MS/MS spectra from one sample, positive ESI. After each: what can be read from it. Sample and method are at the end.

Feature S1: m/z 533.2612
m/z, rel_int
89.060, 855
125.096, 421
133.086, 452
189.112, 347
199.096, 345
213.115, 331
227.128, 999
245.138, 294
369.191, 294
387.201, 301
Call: Fragments with one fitting formula: 89.060 C4H9O2+. Possible markers: 89.060 (polyethylene glycol unit). RT 246 s.

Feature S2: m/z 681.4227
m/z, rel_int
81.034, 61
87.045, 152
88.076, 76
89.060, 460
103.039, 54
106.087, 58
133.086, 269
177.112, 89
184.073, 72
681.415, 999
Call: Fragments with one fitting formula: 106.087 C4H12NO2+, 103.039 C4H7O3+, 89.060 C4H9O2+, 88.076 C4H10NO+, 87.045 C4H7O2+, 81.034 C5H5O+. Possible markers: 89.060 (polyethylene glycol unit). RT 222 s.

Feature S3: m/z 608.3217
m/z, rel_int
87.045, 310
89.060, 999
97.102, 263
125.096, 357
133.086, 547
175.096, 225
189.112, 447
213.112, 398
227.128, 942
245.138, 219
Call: Fragments with one fitting formula: 97.102 C7H13+, 89.060 C4H9O2+, 87.045 C4H7O2+. Possible markers: 89.060 (polyethylene glycol unit). RT 252 s.

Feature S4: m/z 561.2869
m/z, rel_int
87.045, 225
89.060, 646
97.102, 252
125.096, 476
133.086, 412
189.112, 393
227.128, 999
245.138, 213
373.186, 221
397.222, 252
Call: Best ion formula, uncertain: C27H45O12+. A better scan would help confirm this. RT 271 s.
Fragment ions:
- 87.045 = C4H7O2+
- 89.060 = C4H9O2+
- 97.102 = C7H13+
- 125.096 = C8H13O+
- 189.112 = C9H17O4+
- 227.128 = C12H19O4+
- 245.138 = C12H21O5+
- 373.186 = C18H29O8+
- 397.222 = C21H33O7+

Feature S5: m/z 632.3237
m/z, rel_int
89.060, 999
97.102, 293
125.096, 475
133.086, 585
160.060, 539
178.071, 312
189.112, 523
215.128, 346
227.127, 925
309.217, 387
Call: Fragments with one fitting formula: 97.102 C7H13+, 89.060 C4H9O2+. Possible markers: 89.060 (polyethylene glycol unit). RT 254 s.

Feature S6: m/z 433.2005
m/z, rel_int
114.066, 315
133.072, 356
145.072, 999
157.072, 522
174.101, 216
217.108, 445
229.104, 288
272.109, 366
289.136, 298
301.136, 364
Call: Unassigned. RT 42 s.

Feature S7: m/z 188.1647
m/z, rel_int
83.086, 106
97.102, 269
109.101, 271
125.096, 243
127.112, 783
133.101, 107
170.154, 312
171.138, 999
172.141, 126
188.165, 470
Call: Ion C10H22NO2+, likely [M+H]+ of C10H21NO2; structure open. Likely class: Organonitrogen compounds. RT 202 s.
Possible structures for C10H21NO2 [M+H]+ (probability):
- NAE 8:0, CCCCCCCC(=O)NCCO (0.35)
- 2-aminoethyl octanoate, CCCCCCCC(=O)OCCN (in silico) (0.04)
- not listed (0.61)
Fragment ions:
- 83.086 = C6H11+
- 97.102 = C7H13+
- 109.101 = C8H13+
- 125.096 = C8H13O+
- 127.112 = C8H15O+
- 170.154 = C10H20NO+
- 171.138 = C10H19O2+
- 188.165 = C10H22NO2+ (precursor)

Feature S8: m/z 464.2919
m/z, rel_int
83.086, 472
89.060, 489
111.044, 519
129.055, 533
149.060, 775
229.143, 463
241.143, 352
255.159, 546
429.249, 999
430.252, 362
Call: Fragments with one fitting formula: 111.044 C6H7O2+, 89.060 C4H9O2+, 83.086 C6H11+. Possible markers: 89.060 (polyethylene glycol unit). RT 259 s.

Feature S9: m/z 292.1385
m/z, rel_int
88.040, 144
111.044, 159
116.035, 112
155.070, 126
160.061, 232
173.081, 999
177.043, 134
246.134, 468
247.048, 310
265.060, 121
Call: Best ion formula, uncertain: C12H22NO7+. RT 37 s.
Fragment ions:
- 88.040 = C3H6NO2+
- 111.044 = C6H7O2+
- 116.035 = C4H6NO3+
- 155.070 = C8H11O3+
- 160.061 = C6H10NO4+
- 173.081 = C8H13O4+
- 177.043 = C9H7NO3+•
- 246.134 = C11H20NO5+

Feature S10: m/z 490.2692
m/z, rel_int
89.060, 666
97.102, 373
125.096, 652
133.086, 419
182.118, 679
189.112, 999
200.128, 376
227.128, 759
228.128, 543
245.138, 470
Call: Fragments with one fitting formula: 97.102 C7H13+, 89.060 C4H9O2+. Possible markers: 89.060 (polyethylene glycol unit). RT 217 s.

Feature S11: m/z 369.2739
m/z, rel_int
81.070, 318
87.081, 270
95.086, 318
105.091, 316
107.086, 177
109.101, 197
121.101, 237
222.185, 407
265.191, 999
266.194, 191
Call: Best ion formula, uncertain: C20H37N2O4+. RT 241 s.
Fragment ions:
- 81.070 = C6H9+
- 87.081 = C5H11O+
- 95.086 = C7H11+
- 105.091 = C5H13O2+
- 107.086 = C8H11+
- 109.101 = C8H13+
- 121.101 = C9H13+
- 222.185 = C14H24NO+
- 265.191 = C15H25N2O2+

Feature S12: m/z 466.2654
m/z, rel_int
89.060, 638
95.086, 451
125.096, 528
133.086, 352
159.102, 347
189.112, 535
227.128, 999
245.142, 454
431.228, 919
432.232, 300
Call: Best ion formula, uncertain: C21H40NO10+. RT 216 s.
Fragment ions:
- 89.060 = C4H9O2+
- 95.086 = C7H11+
- 125.096 = C8H13O+
- 159.102 = C8H15O3+
- 189.112 = C9H17O4+
- 227.128 = C12H19O4+
- 245.142 = C15H19NO2+•
- 431.228 = C21H35O9+

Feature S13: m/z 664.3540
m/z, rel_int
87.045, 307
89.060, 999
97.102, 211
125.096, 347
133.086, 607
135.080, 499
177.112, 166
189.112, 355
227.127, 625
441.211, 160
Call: Formula candidates: C31H54NO14+ (score 0.73, explains 97%). If C31H54NO14+: main product ions: 441.211 C22H33O9+, 227.127 C12H19O4+, 189.112 C9H17O4+, 135.080 C9H11O+, 125.096 C8H13O+, 97.102 C7H13+, 89.060 C4H9O2+, 87.045 C4H7O2+. RT 264 s.

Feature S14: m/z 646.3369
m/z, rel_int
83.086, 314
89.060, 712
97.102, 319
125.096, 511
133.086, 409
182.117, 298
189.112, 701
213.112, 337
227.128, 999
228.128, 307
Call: Fragments with one fitting formula: 97.102 C7H13+, 89.060 C4H9O2+, 83.086 C6H11+. Possible markers: 89.060 (polyethylene glycol unit). Formula candidates: C38H48NO8+ (score 0.31, explains 91%). RT 262 s.

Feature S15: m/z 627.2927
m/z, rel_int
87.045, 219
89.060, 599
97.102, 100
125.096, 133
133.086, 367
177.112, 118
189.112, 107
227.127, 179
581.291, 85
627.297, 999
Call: Fragments with one fitting formula: 97.102 C7H13+, 89.060 C4H9O2+, 87.045 C4H7O2+. Possible markers: 89.060 (polyethylene glycol unit). Formula candidates: C36H44NaO8+ (score 0.08, explains 96%). RT 262 s.

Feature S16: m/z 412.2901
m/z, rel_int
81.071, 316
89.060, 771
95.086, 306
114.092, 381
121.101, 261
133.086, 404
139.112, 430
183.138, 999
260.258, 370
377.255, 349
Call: Best ion formula, uncertain: C19H42NO8+. RT 209 s.
Fragment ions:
- 81.071 = C6H9+
- 89.060 = C4H9O2+
- 95.086 = C7H11+
- 121.101 = C9H13+
- 139.112 = C9H15O+
- 183.138 = C11H19O2+
- 260.258 = C15H34NO2+
- 377.255 = C19H37O7+

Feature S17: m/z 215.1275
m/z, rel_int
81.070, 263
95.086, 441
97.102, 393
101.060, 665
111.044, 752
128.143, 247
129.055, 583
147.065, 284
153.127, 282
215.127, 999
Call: Ion C11H19O4+, likely [M+H]+ of C11H18O4; structure open. RT 228 s.
Fragment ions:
- 81.070 = C6H9+
- 95.086 = C7H11+
- 97.102 = C7H13+
- 101.060 = C5H9O2+
- 111.044 = C6H7O2+
- 129.055 = C6H9O3+
- 147.065 = C6H11O4+
- 153.127 = C10H17O+
- 215.127 = C11H19O4+ (precursor)

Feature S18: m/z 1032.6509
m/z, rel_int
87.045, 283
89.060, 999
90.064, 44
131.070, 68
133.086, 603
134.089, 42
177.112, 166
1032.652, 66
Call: Fragments with one fitting formula: 89.060 C4H9O2+, 87.045 C4H7O2+. Possible markers: 89.060 (polyethylene glycol unit). RT 178 s.

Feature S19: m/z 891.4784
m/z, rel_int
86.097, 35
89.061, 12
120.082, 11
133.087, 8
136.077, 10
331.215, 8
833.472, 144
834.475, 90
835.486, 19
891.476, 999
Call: Fragments with one fitting formula: 120.082 C8H10N+, 86.097 C5H12N+. Possible markers: 86.097 (leucine or isoleucine immonium). RT 172 s.

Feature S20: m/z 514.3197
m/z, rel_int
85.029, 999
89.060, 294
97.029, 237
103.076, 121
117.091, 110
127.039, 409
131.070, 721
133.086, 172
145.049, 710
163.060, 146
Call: Best ion formula, uncertain: C23H48NO11+. RT 237 s.
Fragment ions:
- 85.029 = C4H5O2+
- 89.060 = C4H9O2+
- 97.029 = C5H5O2+
- 103.076 = C5H11O2+
- 117.091 = C6H13O2+
- 127.039 = C6H7O3+
- 131.070 = C6H11O3+
- 145.049 = C6H9O4+
- 163.060 = C6H11O5+

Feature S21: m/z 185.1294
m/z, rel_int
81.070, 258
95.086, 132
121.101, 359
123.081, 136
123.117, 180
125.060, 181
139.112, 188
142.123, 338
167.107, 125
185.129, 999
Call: Best ion formula, uncertain: C9H17N2O2+. A better scan would help confirm this. RT 136 s.
Fragment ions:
- 81.070 = C6H9+
- 95.086 = C7H11+
- 123.081 = C8H11O+
- 125.060 = C7H9O2+
- 142.123 = C8H16NO+
- 185.129 = C9H17N2O2+ (precursor)

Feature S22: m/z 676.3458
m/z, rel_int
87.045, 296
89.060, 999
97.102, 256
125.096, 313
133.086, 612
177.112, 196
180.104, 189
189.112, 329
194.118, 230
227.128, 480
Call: Fragments with one fitting formula: 97.102 C7H13+, 89.060 C4H9O2+, 87.045 C4H7O2+. Possible markers: 89.060 (polyethylene glycol unit). RT 256 s.

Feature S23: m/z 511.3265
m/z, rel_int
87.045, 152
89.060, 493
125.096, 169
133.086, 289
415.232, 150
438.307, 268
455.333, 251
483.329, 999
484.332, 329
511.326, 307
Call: Fragments with one fitting formula: 89.060 C4H9O2+, 87.045 C4H7O2+. Possible markers: 89.060 (polyethylene glycol unit). RT 205 s.

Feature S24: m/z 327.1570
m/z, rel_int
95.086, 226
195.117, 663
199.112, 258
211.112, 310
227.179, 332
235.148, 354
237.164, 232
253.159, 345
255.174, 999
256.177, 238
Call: Fragments with one fitting formula: 95.086 C7H11+. RT 243 s.

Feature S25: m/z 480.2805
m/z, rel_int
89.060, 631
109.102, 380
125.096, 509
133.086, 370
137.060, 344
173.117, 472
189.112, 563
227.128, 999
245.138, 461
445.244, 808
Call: Best ion formula, uncertain: C22H42NO10+. RT 229 s.
Fragment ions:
- 89.060 = C4H9O2+
- 109.102 = C8H13+
- 125.096 = C8H13O+
- 137.060 = C8H9O2+
- 173.117 = C9H17O3+
- 189.112 = C9H17O4+
- 227.128 = C12H19O4+
- 245.138 = C12H21O5+
- 445.244 = C22H37O9+

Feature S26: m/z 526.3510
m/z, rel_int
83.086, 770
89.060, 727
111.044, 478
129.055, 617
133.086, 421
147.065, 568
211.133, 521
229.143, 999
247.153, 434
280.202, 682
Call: Fragments with one fitting formula: 111.044 C6H7O2+, 89.060 C4H9O2+, 83.086 C6H11+. Possible markers: 89.060 (polyethylene glycol unit). RT 270 s.

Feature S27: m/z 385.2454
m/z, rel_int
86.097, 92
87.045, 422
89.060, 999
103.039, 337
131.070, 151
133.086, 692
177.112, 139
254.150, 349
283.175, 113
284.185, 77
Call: Ion C17H37O9+, likely [M+H]+ of C17H36O9; structure open. A better scan would help confirm this. RT 135 s.
Possible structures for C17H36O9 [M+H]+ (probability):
- COCCOCCOCCOCCOCCOCCOCCOCCO (0.46)
- not listed (0.54)
Fragment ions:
- 87.045 = C4H7O2+
- 89.060 = C4H9O2+
- 103.039 = C4H7O3+
- 131.070 = C6H11O3+
- 283.175 = C12H27O7+

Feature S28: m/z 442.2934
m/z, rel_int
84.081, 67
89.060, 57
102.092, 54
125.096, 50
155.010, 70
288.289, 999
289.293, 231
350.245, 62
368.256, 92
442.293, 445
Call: Fragments with one fitting formula: 102.092 C5H12NO+, 89.060 C4H9O2+, 84.081 C5H10N+. RT 244 s.

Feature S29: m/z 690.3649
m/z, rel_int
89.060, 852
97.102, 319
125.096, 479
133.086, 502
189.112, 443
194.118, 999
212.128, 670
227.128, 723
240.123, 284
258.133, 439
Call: Fragments with one fitting formula: 97.102 C7H13+, 89.060 C4H9O2+. Possible markers: 89.060 (polyethylene glycol unit). RT 264 s.

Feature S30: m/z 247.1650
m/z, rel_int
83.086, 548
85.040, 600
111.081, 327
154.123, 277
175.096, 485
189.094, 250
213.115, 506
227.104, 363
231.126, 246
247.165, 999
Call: Fragments with one fitting formula: 111.081 C7H11O+, 85.040 C3H5N2O+, 83.086 C6H11+. RT 136 s.

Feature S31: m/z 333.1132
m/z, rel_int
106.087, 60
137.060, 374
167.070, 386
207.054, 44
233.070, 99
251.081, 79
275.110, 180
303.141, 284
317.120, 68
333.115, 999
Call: Fragments with one fitting formula: 106.087 C4H12NO2+. RT 98 s.

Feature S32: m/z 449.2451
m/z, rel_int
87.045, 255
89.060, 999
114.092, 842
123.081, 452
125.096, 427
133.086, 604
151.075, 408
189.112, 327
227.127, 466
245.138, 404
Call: Fragments with one fitting formula: 114.092 C6H12NO+, 89.060 C4H9O2+, 87.045 C4H7O2+. Possible markers: 89.060 (polyethylene glycol unit). RT 208 s.

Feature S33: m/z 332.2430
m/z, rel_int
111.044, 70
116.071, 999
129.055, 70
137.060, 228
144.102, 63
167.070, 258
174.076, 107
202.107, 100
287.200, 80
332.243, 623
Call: Formula candidates: C17H34NO5+ (score 0.73, explains 84%). If C17H34NO5+: fragment formulas: 202.107 C9H16NO4+, 174.076 C7H12NO4+, 167.070 C9H11O3+, 144.102 C7H14NO2+, 137.060 C8H9O2+, 129.055 C6H9O3+, 116.071 C5H10NO2+, 111.044 C6H7O2+. RT 227 s.

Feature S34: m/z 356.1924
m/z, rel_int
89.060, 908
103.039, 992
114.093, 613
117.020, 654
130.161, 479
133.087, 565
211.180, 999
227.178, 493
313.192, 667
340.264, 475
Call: Fragments with one fitting formula: 103.039 C4H7O3+, 89.060 C4H9O2+. Possible markers: 89.060 (polyethylene glycol unit). RT 84 s.

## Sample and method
Source given for the study: environmental samples
Mass spectrometer: Q Exactive
Study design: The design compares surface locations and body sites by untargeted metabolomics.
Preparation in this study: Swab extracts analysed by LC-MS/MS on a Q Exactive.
Run details: material: car surface swab
Title: MS Human habitat Group 3
Repository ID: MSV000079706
